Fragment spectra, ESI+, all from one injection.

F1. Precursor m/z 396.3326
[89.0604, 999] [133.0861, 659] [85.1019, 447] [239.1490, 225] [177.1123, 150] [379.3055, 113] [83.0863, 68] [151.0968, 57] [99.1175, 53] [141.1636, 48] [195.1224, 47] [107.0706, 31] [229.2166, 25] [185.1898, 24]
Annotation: Tentatively 2-[2-[2-[2-(2-decoxyethoxy)ethoxy]ethoxy]ethoxy]ethanol, CCCCCCCCCCOCCOCCOCCOCCOCCO or a related isomer (C20H42O6, [M+NH4]+). Class: Organooxygen compounds. Confidence 0.52. tR 44.3 min.
Peaks:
  239.1490 = C10H23O6+
  177.1123 = C8H17O4+
  151.0968 = C6H15O4+
  141.1636 = C10H21+
  133.0861 = C6H13O3+
  99.1175 = C7H15+
  89.0604 = C4H9O2+
  85.1019 = C6H13+
  83.0863 = C6H11+
Structure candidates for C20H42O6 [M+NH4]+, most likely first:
  0.32 2-[2-[2-[2-(2-decoxyethoxy)ethoxy]ethoxy]ethoxy]ethanol, CCCCCCCCCCOCCOCCOCCOCCOCCO
  0.06 CCCCC(C)CCCCOCCOCCOCCOCCOCCO
  0.05 CCCCCCC(C)CCOCCOCCOCCOCCOCCO
  0.04 CC(C)CCCCCCCOCCOCCOCCOCCOCCO
  0.04 CCCCCC(C)CCCOCCOCCOCCOCCOCCO
  0.49 other

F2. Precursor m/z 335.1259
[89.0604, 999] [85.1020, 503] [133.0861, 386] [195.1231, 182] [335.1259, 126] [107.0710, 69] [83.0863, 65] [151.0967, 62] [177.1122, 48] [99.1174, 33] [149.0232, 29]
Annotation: Tentatively c1cc(OCC2CO2)ccc1Cc1ccc(OCC2CO2)cc1 or a related isomer (C19H20O4, [M+Na]+). This ion alone may not settle the call. Confidence 0.52. tR 44.2 min.
Peaks:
  335.1259 = precursor
  107.0710 = C4H11O3+
  85.1020 = C6H13+
  83.0863 = C6H11+

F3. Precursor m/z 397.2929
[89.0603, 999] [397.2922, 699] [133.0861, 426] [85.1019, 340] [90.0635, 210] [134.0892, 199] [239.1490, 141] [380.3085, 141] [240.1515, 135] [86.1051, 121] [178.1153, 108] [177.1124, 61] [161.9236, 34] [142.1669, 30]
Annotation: Small ions: 133.0861 C6H13O3+, 89.0603 C4H9O2+, 85.1019 C6H13+. Commonly read as 133.0861 (polyethylene glycol unit), 89.0603 (polyethylene glycol unit), though other structures fit. tR 44.0 min.

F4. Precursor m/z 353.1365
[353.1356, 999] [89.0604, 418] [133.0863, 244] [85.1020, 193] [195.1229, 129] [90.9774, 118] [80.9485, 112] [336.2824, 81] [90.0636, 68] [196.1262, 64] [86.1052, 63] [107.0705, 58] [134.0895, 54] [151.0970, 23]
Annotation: Small ions: 151.0970 C6H15O4+, 133.0863 C6H13O3+, 107.0705 C4H11O3+, 89.0604 C4H9O2+, 85.1020 C6H13+. Commonly read as 133.0863 (polyethylene glycol unit), 89.0604 (polyethylene glycol unit), though other structures fit. Tentative formulas, best first: C19H22NaO5+, score 0.09. tR 44.1 min.

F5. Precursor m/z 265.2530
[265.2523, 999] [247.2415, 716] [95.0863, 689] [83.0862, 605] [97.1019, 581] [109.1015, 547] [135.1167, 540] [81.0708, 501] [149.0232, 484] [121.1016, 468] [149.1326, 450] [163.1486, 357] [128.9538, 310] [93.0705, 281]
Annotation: The ion is C18H33O+. Class: Fatty Acyls. Confidence 1.00. tR 44.2 min.
Peaks:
  265.2523 = precursor
  163.1486 = C12H19+
  149.1326 = C11H17+
  135.1167 = C10H15+
  121.1016 = C9H13+
  109.1015 = C8H13+
  97.1019 = C7H13+
  95.0863 = C7H11+
  93.0705 = C7H9+
  83.0862 = C6H11+
  81.0708 = C6H9+

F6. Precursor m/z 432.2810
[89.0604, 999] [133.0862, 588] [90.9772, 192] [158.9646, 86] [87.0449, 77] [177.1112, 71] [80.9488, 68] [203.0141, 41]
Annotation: Tentatively Nonaethylene glycol, OCCOCCOCCOCCOCCOCCOCCOCCOCCO (C18H38O10, [M+NH4]+). Class: Organooxygen compounds. Confidence 0.53. tR 44.3 min.
Peaks:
  133.0862 = C6H13O3+
  89.0604 = C4H9O2+
  87.0449 = C4H7O2+
Structure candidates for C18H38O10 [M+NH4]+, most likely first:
  0.53 Nonaethylene glycol, OCCOCCOCCOCCOCCOCCOCCOCCOCCO
  0.47 other

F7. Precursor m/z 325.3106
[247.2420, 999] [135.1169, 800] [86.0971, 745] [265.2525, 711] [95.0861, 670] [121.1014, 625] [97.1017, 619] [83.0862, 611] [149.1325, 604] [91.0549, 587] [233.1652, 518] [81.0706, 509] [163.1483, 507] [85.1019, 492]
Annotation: Small ions: 121.1014 C9H13+, 97.1017 C7H13+, 95.0861 C7H11+, 91.0549 C7H7+, 86.0971 C5H12N+, 85.1019 C6H13+, 83.0862 C6H11+, 81.0706 C6H9+. Commonly read as 91.0549 (benzyl or tropylium), 86.0971 (leucine or isoleucine immonium), though other structures fit. tR 44.3 min.

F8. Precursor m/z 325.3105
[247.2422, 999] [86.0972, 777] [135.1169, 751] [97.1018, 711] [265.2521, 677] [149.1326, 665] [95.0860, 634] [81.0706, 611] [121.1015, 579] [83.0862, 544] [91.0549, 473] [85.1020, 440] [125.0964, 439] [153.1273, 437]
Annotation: Small ions: 125.0964 C8H13O+, 121.1015 C9H13+, 97.1018 C7H13+, 95.0860 C7H11+, 91.0549 C7H7+, 86.0972 C5H12N+, 85.1020 C6H13+, 83.0862 C6H11+, 81.0706 C6H9+. Commonly read as 91.0549 (benzyl or tropylium), 86.0972 (leucine or isoleucine immonium), though other structures fit. tR 44.0 min.

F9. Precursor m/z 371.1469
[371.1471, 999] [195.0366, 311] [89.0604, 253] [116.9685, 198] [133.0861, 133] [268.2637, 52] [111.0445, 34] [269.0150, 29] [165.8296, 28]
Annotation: Small ions: 133.0861 C6H13O3+, 111.0445 C6H7O2+, 89.0604 C4H9O2+. Commonly read as 133.0861 (polyethylene glycol unit), 89.0604 (polyethylene glycol unit), though other structures fit. tR 44.2 min.

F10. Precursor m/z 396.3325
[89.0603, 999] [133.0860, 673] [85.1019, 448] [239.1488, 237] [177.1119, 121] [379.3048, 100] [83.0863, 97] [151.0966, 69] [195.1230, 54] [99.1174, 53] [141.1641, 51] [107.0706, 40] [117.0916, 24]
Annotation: Tentatively 2-[2-[2-[2-(2-decoxyethoxy)ethoxy]ethoxy]ethoxy]ethanol, CCCCCCCCCCOCCOCCOCCOCCOCCO or a related isomer (C20H42O6, [M+NH4]+). Class: Organooxygen compounds. Confidence 0.52. tR 44.0 min.
Peaks:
  195.1230 = C8H19O5+
  177.1119 = C8H17O4+
  151.0966 = C6H15O4+
  141.1641 = C10H21+
  133.0860 = C6H13O3+
  99.1174 = C7H15+
  89.0603 = C4H9O2+
  85.1019 = C6H13+
  83.0863 = C6H11+
Structure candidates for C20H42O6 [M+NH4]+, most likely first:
  0.32 2-[2-[2-[2-(2-decoxyethoxy)ethoxy]ethoxy]ethoxy]ethanol, CCCCCCCCCCOCCOCCOCCOCCOCCO
  0.06 CCCCC(C)CCCCOCCOCCOCCOCCOCCO
  0.05 CCCCCCC(C)CCOCCOCCOCCOCCOCCO
  0.04 CC(C)CCCCCCCOCCOCCOCCOCCOCCO
  0.04 CCCCCC(C)CCCOCCOCCOCCOCCOCCO
  0.49 other

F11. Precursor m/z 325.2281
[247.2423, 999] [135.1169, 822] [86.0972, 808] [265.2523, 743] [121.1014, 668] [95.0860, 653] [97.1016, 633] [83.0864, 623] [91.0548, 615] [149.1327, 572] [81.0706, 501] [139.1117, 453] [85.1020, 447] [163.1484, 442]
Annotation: The ion is C21H29N2O+. Confidence 0.93. tR 44.2 min.
Peaks:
  163.1484 = C12H19+
  149.1327 = C11H17+
  139.1117 = C9H15O+
  135.1169 = C10H15+
  121.1014 = C9H13+
  97.1016 = C7H13+
  95.0860 = C7H11+
  91.0548 = C7H7+
  86.0972 = C5H12N+
  85.1020 = C6H13+
  83.0864 = C6H11+
  81.0706 = C6H9+

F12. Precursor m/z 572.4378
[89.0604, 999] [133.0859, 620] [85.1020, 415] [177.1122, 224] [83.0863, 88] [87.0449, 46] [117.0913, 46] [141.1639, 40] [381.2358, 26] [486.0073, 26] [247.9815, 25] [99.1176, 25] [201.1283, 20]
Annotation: Tentatively CCCCCCCCCCOCCOCCOCCOCCOCCOCCOCCOCCOCCO or a related isomer (C28H58O10, [M+NH4]+). Class: Organooxygen compounds. Confidence 0.52. tR 44.3 min.
Peaks:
  177.1122 = C8H17O4+
  141.1639 = C10H21+
  133.0859 = C6H13O3+
  117.0913 = C6H13O2+
  89.0604 = C4H9O2+
  87.0449 = C4H7O2+
  85.1020 = C6H13+
  83.0863 = C6H11+
Structure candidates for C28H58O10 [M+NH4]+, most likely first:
  0.32 CCCCCCCCCCOCCOCCOCCOCCOCCOCCOCCOCCOCCO
  0.04 CC(C)CCCCCCCOCCOCCOCCOCCOCCOCCOCCOCCOCCO
  0.64 other

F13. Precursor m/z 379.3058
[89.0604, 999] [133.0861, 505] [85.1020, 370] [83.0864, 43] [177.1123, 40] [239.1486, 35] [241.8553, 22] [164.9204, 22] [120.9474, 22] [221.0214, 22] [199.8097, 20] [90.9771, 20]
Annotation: Tentatively 2-[2-[2-[2-(2-decoxyethoxy)ethoxy]ethoxy]ethoxy]ethanol, CCCCCCCCCCOCCOCCOCCOCCOCCO or a related isomer (C20H42O6, [M+H]+). Class: Organooxygen compounds. Confidence 0.51. tR 44.1 min.
Peaks:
  133.0861 = C6H13O3+
  89.0604 = C4H9O2+
  85.1020 = C6H13+
  83.0864 = C6H11+
Structure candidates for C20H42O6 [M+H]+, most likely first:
  0.42 2-[2-[2-[2-(2-decoxyethoxy)ethoxy]ethoxy]ethoxy]ethanol, CCCCCCCCCCOCCOCCOCCOCCOCCO
  0.06 CCCCCCC(C)CCOCCOCCOCCOCCOCCO
  0.52 other

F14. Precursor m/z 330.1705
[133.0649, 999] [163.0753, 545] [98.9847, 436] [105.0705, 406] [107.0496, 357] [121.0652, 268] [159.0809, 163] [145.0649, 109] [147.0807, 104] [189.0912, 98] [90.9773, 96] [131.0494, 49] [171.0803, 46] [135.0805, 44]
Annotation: Tentatively c1cc(OCC2CO2)ccc1Cc1ccc(OCC2CO2)cc1 or a related isomer (C19H20O4, [M+NH4]+). Class: Benzene and substituted derivatives. Confidence 0.57. tR 44.2 min.
Peaks:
  189.0912 = C12H13O2+
  171.0803 = C12H11O+
  163.0753 = C10H11O2+
  159.0809 = C11H11O+
  147.0807 = C10H11O+
  145.0649 = C10H9O+
  135.0805 = C9H11O+
  133.0649 = C9H9O+
  131.0494 = C9H7O+
  121.0652 = C8H9O+
  107.0496 = C7H7O+
  105.0705 = C8H9+
Structure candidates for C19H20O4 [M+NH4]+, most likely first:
  0.18 c1cc(OCC2CO2)ccc1Cc1ccc(OCC2CO2)cc1
  0.12 c1ccc(OCC2CO2)c(Cc2ccccc2OCC2CO2)c1
  0.07 c1ccc(OCC2CO2)c(Cc2ccc(OCC3CO3)cc2)c1
  0.63 other

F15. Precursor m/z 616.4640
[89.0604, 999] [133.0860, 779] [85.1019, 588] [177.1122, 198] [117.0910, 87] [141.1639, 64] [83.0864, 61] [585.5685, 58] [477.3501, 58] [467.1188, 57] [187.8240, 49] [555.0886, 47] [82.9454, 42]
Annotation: Tentatively CCCCCCCCCCOCCOCCOCCOCCOCCOCCOCCOCCOCCOCCO or a related isomer (C30H62O11, [M+NH4]+). Class: Organooxygen compounds. Confidence 0.52. tR 44.1 min.
Peaks:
  177.1122 = C8H17O4+
  141.1639 = C10H21+
  133.0860 = C6H13O3+
  117.0910 = C6H13O2+
  89.0604 = C4H9O2+
  85.1019 = C6H13+
  83.0864 = C6H11+
Structure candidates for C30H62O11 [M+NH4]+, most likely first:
  0.36 CCCCCCCCCCOCCOCCOCCOCCOCCOCCOCCOCCOCCOCCO
  0.64 other

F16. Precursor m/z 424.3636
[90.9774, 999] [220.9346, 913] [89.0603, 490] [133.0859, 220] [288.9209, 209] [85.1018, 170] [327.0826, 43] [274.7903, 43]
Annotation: Tentative composition C22H50NO6+. Much of the strong signal is not assigned to this ion. tR 44.0 min.

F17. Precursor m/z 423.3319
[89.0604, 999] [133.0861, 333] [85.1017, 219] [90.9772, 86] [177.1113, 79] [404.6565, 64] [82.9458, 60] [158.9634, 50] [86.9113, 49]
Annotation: Tentatively CCCCCCCCCCOCCOCCOCCOCCOCCOCCO or a related isomer (C22H46O7, [M+H]+). Class: Organooxygen compounds. Confidence 0.52. tR 44.0 min.
Peaks:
  133.0861 = C6H13O3+
  89.0604 = C4H9O2+
  85.1017 = C6H13+
Structure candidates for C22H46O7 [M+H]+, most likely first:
  0.38 CCCCCCCCCCOCCOCCOCCOCCOCCOCCO
  0.62 other

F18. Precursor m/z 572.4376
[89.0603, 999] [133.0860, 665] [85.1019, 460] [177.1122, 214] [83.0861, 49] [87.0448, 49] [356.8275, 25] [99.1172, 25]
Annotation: Tentatively CCCCCCCCCCOCCOCCOCCOCCOCCOCCOCCOCCOCCO or a related isomer (C28H58O10, [M+NH4]+). Class: Organooxygen compounds. Confidence 0.52. tR 44.0 min.
Peaks:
  177.1122 = C8H17O4+
  133.0860 = C6H13O3+
  89.0603 = C4H9O2+
  87.0448 = C4H7O2+
  85.1019 = C6H13+
  83.0861 = C6H11+
Structure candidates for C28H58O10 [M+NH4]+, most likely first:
  0.32 CCCCCCCCCCOCCOCCOCCOCCOCCOCCOCCOCCOCCO
  0.04 CC(C)CCCCCCCOCCOCCOCCOCCOCCOCCOCCOCCOCCO
  0.64 other

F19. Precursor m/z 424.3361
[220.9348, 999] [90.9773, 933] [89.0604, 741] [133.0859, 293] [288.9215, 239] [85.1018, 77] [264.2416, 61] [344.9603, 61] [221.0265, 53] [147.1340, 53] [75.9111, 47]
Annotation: Small ions: 89.0604 C4H9O2+, 85.1018 C6H13+. Commonly read as 89.0604 (polyethylene glycol unit), though other structures fit. tR 44.2 min.

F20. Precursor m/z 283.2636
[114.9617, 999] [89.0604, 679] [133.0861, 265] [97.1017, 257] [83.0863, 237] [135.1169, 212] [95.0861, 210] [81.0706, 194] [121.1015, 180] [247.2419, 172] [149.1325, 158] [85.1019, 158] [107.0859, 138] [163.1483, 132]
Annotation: The ion is C18H35O2+. Confidence 1.00. tR 44.3 min.
Peaks:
  149.1325 = C11H17+
  135.1169 = C10H15+
  121.1015 = C9H13+
  107.0859 = C8H11+
  97.1017 = C7H13+
  95.0861 = C7H11+
  85.1019 = C6H13+
  83.0863 = C6H11+
  81.0706 = C6H9+

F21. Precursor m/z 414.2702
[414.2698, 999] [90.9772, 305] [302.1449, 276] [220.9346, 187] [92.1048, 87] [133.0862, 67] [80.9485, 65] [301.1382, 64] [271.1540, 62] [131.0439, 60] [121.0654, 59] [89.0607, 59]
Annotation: Tentative composition C18H40NO9+. This spectrum alone may not be enough to confirm it. tR 44.2 min.

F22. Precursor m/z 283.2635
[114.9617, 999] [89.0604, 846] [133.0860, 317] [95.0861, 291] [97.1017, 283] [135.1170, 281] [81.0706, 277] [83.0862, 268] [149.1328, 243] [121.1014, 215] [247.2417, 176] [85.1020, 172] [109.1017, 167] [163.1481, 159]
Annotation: The ion is C18H35O2+. Confidence 1.00. tR 44.0 min.
Peaks:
  149.1328 = C11H17+
  135.1170 = C10H15+
  121.1014 = C9H13+
  109.1017 = C8H13+
  97.1017 = C7H13+
  95.0861 = C7H11+
  85.1020 = C6H13+
  83.0862 = C6H11+
  81.0706 = C6H9+

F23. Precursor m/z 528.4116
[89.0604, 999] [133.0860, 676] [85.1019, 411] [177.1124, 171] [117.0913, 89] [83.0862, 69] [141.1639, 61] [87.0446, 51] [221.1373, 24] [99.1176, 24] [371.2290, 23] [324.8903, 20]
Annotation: Tentatively CCCCCCCCCCOCCOCCOCCOCCOCCOCCOCCOCCO or a related isomer (C26H54O9, [M+NH4]+). Class: Organooxygen compounds. Confidence 0.52. tR 44.1 min.
Peaks:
  177.1124 = C8H17O4+
  141.1639 = C10H21+
  133.0860 = C6H13O3+
  117.0913 = C6H13O2+
  89.0604 = C4H9O2+
  87.0446 = C4H7O2+
  85.1019 = C6H13+
  83.0862 = C6H11+
Structure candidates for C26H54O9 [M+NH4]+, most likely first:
  0.29 CCCCCCCCCCOCCOCCOCCOCCOCCOCCOCCOCCO
  0.08 CC(C)CCCCCCCOCCOCCOCCOCCOCCOCCOCCOCCO
  0.04 CCCCCC(CCC)COCCOCCOCCOCCOCCOCCOCCOCCO
  0.59 other

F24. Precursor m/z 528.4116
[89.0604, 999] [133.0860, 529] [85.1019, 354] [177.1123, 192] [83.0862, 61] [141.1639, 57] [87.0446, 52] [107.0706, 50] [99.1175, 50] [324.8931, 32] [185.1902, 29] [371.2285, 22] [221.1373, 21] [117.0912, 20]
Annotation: Tentatively CCCCCCCCCCOCCOCCOCCOCCOCCOCCOCCOCCO or a related isomer (C26H54O9, [M+NH4]+). Class: Organooxygen compounds. Confidence 0.69. tR 44.4 min.
Peaks:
  177.1123 = C8H17O4+
  141.1639 = C10H21+
  133.0860 = C6H13O3+
  107.0706 = C4H11O3+
  99.1175 = C7H15+
  89.0604 = C4H9O2+
  87.0446 = C4H7O2+
  85.1019 = C6H13+
  83.0862 = C6H11+
Structure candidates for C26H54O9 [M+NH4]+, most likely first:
  0.69 CCCCCCCCCCOCCOCCOCCOCCOCCOCCOCCOCCO
  0.31 other

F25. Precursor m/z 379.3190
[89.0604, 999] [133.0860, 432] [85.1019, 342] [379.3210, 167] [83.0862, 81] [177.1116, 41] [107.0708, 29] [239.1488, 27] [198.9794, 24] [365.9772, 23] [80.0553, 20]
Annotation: Tentative composition C22H44NaO3+. Confidence 0.59. tR 44.2 min.
Peaks:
  379.3210 = precursor
  85.1019 = C6H13+
  83.0862 = C6H11+

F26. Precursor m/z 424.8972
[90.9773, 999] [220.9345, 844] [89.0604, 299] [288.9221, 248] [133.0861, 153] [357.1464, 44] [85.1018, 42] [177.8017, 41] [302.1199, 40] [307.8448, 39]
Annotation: Small ions: 133.0861 C6H13O3+, 89.0604 C4H9O2+. Commonly read as 133.0861 (polyethylene glycol unit), 89.0604 (polyethylene glycol unit), though other structures fit. tR 44.0 min.

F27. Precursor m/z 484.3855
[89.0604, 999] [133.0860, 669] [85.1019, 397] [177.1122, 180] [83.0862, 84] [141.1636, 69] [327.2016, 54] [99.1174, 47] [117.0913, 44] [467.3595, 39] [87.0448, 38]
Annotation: Tentatively CCCCCCCCCCOCCOCCOCCOCCOCCOCCOCCO or a related isomer (C24H50O8, [M+NH4]+). Class: Organooxygen compounds. Confidence 0.53. tR 44.2 min.
Peaks:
  327.2016 = C14H31O8+
  177.1122 = C8H17O4+
  141.1636 = C10H21+
  133.0860 = C6H13O3+
  117.0913 = C6H13O2+
  99.1174 = C7H15+
  89.0604 = C4H9O2+
  85.1019 = C6H13+
  83.0862 = C6H11+
Structure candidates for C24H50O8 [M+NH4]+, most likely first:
  0.38 CCCCCCCCCCOCCOCCOCCOCCOCCOCCOCCO
  0.62 other

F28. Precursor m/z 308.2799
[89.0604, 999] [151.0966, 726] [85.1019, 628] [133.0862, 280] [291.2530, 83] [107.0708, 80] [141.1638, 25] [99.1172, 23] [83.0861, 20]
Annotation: Tentatively 2-[2-(2-decoxyethoxy)ethoxy]ethanol, CCCCCCCCCCOCCOCCOCCO or a related isomer (C16H34O4, [M+NH4]+). Class: Organooxygen compounds. Confidence 0.52. tR 44.1 min.
Peaks:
  151.0966 = C6H15O4+
  107.0708 = C4H11O3+
  85.1019 = C6H13+
Structure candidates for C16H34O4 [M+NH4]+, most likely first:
  0.34 2-[2-(2-decoxyethoxy)ethoxy]ethanol, CCCCCCCCCCOCCOCCOCCO
  0.11 2-[2-[2-(8-methylnonoxy)ethoxy]ethoxy]ethanol, CC(C)CCCCCCCOCCOCCOCCO
  0.55 other

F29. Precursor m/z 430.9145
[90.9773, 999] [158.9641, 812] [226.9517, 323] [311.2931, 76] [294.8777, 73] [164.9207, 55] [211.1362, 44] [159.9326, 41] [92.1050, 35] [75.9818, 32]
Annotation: Probably not a sample metabolite as such: salt cluster ion, C6H6O12Na7+. Confidence 0.84. tR 44.1 min.

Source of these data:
Species: Homo sapiens
MS platform: Exactive (Thermo Scientific)
Extract: chloroform/methanol
Strain: HepG2
Treatment: palmitate
Material: hepatoma cells
Project: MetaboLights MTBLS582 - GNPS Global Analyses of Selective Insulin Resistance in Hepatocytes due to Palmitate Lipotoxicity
